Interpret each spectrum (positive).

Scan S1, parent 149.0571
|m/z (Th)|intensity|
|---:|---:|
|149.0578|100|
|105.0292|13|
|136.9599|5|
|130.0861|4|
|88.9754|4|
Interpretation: Tentative composition C7H10NaO2+. This scan alone may not settle the call. It comes off at 17 s.

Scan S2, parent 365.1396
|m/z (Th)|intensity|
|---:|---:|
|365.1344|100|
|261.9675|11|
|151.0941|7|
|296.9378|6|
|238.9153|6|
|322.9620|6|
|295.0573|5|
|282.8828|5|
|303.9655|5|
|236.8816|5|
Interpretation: Tentative composition C20H22NaO5+. Another ion of the same compound would help confirm this. It comes off at 116 s.

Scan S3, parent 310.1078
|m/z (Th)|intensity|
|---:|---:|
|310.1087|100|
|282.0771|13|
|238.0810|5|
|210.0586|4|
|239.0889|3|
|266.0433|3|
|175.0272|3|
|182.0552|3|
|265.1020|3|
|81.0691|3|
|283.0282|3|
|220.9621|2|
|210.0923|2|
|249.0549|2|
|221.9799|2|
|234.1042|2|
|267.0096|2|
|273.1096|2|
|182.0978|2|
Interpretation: Tentative composition C18H16NO4+. This scan alone may not settle the call. Confidence 0.73. It comes off at 149 s.
Ranked candidates for C18H15NO4 [M+H]+: ethyl 4-(1,3-dioxo-4H-isoquinolin-2-yl)benzoate, CCOC(=O)c1ccc(N2C(=O)Cc3ccccc3C2=O)cc1, p=0.11 | not listed, p=0.89
Peaks: 81.0691 = C6H9+ | 210.0923 = C14H12NO+ | 249.0549 = C16H9O3+ loss of C2H7NO | 266.0433 = C15H8NO4+ loss of C3H8 | 282.0771 = C16H12NO4+ loss of C2H4 | 310.1087 = C18H16NO4+ precursor

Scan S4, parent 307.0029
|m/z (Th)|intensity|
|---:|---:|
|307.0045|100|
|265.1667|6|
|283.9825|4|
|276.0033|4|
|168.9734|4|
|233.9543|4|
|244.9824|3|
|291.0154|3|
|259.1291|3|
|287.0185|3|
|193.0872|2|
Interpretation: Composition C10H9ClN4NaO2S+; not identified further. Another ion of the same compound would help confirm this. It comes off at 157 s.

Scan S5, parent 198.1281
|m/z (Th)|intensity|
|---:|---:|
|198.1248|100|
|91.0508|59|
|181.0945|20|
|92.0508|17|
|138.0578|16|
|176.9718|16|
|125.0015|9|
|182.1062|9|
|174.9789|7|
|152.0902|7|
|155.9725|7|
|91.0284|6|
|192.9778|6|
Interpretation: Composition C14H16N+; not identified further. This scan alone may not settle the call. It comes off at 158 s.

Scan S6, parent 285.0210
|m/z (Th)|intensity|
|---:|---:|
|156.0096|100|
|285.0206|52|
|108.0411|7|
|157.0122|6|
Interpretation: Likely Sulfachloropyridazine, Nc1ccc(S(=O)(=O)Nc2ccc(Cl)nn2)cc1 (C10H9ClN4O2S, [M+H]+). Confidence 0.90. It comes off at 159 s.
Ranked candidates for C10H9ClN4O2S [M+H]+: Sulfachloropyridazine, Nc1ccc(S(=O)(=O)Nc2ccc(Cl)nn2)cc1, p=0.90 | Sulfaclozine, Nc1ccc(S(=O)(=O)Nc2cncc(Cl)n2)cc1, p=0.04 | not listed, p=0.06
Peaks: 156.0096 = C6H6NO2S+ (piece *S(=O)(=O)c1ccc(N)cc1) | 285.0206 = C10H10ClN4O2S+ precursor

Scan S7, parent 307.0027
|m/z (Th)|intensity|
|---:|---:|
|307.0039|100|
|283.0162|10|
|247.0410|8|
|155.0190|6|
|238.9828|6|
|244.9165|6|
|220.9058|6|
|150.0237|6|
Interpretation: Composition C10H9ClN4NaO2S+; not identified further. Another ion of the same compound would help confirm this. It comes off at 159 s.

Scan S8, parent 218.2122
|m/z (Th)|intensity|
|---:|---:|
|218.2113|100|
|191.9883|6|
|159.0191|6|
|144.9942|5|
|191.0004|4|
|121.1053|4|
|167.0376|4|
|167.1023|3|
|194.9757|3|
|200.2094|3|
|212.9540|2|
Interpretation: Tentative composition C12H28NO2+. This scan alone may not settle the call. It comes off at 169 s.

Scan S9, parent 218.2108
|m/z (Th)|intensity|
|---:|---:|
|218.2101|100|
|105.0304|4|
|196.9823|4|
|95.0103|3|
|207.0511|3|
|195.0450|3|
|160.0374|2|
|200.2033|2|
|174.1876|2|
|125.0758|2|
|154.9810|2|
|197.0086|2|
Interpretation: Tentative composition C12H28NO2+. This scan alone may not settle the call. It comes off at 169 s.

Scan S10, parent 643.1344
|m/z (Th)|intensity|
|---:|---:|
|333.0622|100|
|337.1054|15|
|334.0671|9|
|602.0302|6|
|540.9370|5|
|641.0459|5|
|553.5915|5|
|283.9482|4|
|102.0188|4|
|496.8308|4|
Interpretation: Tentative composition C24H28N8NaO8S2+. This scan alone may not settle the call. Confidence 0.78. It comes off at 183 s.
Peaks: 102.0188 = C3H4NO3+

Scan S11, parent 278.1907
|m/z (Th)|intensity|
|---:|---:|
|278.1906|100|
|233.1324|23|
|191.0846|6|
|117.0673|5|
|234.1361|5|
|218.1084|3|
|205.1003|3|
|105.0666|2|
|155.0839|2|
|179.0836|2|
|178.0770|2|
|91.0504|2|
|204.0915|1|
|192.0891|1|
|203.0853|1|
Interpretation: Composition C20H24N+; not identified further. This scan alone may not settle the call. Confidence 0.98. It comes off at 202 s.
Peaks: 155.0839 = C12H11+ | 179.0836 = C14H11+ loss of C6H13N | 191.0846 = C15H11+ loss of C5H13N | 205.1003 = C16H13+ loss of C4H11N | 233.1324 = C18H17+ loss of C2H7N | 278.1906 = C20H24N+ precursor

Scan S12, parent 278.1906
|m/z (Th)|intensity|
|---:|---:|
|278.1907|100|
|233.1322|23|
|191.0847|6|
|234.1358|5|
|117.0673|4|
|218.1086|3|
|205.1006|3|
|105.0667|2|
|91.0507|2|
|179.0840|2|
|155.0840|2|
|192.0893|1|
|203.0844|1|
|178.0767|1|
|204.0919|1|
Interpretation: Composition C20H24N+; not identified further. This scan alone may not settle the call. Confidence 0.98. It comes off at 203 s.
Peaks: 155.0840 = C12H11+ | 179.0840 = C14H11+ loss of C6H13N | 191.0847 = C15H11+ loss of C5H13N | 205.1006 = C16H13+ loss of C4H11N | 233.1322 = C18H17+ loss of C2H7N | 278.1907 = C20H24N+ precursor

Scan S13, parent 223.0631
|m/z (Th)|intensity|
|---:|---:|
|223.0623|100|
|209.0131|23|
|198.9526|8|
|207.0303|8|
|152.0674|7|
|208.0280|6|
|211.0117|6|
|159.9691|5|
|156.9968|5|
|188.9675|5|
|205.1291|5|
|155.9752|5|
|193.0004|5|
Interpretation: Likely siloxane background ion. This scan alone may not settle the call. Confidence 0.93. It comes off at 216 s.

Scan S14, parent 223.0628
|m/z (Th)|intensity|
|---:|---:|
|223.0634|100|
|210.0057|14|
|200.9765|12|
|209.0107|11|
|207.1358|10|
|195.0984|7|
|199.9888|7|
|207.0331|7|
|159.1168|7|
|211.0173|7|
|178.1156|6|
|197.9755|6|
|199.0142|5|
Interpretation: Likely siloxane background ion. This scan alone may not settle the call. Confidence 0.93. It comes off at 218 s.

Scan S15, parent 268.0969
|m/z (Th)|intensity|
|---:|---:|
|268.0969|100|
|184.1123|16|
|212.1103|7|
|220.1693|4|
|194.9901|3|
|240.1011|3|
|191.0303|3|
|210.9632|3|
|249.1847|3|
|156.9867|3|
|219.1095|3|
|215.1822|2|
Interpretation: [M+H-H2O]+ of C16H15NO4; best candidate, uncertain: Coumarin 343, O=C(O)c1cc2cc3c4c(c2oc1=O)CCCN4CCC3. It comes off at 222 s.

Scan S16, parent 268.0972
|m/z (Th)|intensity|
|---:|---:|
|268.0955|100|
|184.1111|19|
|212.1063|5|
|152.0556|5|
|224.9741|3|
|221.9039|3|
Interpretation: Tentative composition C16H14NO3+. Confidence 0.61. It comes off at 223 s.
Ranked candidates for C16H15NO4 [M+H-H2O]+: Coumarin 343, O=C(O)c1cc2cc3c4c(c2oc1=O)CCCN4CCC3, p=0.30 | not listed, p=0.70
Peaks: 184.1111 = C13H14N+ loss of C3O3 | 212.1063 = C14H14NO+ loss of C2O2 | 268.0955 = C16H14NO3+ precursor

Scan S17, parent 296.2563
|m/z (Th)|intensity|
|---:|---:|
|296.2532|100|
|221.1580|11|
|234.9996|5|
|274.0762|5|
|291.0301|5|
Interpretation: Tentative composition C16H35NNaO2+. Another ion of the same compound would help confirm this. It comes off at 225 s.

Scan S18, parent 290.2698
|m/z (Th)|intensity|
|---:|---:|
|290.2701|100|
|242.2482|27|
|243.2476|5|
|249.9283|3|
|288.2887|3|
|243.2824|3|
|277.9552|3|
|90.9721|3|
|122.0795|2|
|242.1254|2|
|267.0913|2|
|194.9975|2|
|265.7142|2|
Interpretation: Tentative composition C16H36NO3+. This scan alone may not settle the call. Confidence 0.80. It comes off at 227 s.
Peaks: 122.0795 = C4H12NO3+ | 242.2482 = C15H32NO+ loss of CH4O2 | 290.2701 = C16H36NO3+ precursor

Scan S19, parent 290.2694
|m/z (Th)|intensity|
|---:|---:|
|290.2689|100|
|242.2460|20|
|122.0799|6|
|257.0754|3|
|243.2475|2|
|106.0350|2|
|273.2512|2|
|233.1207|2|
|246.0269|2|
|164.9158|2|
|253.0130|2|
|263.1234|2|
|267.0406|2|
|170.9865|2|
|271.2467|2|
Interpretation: Tentative composition C16H36NO3+. This scan alone may not settle the call. Confidence 0.80. It comes off at 228 s.
Peaks: 122.0799 = C4H12NO3+ | 242.2460 = C15H32NO+ loss of CH4O2 | 290.2689 = C16H36NO3+ precursor

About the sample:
Source: Homo sapiens
Instrument: maXis
Run type: standard
Data set: DrugMetabolism
MassIVE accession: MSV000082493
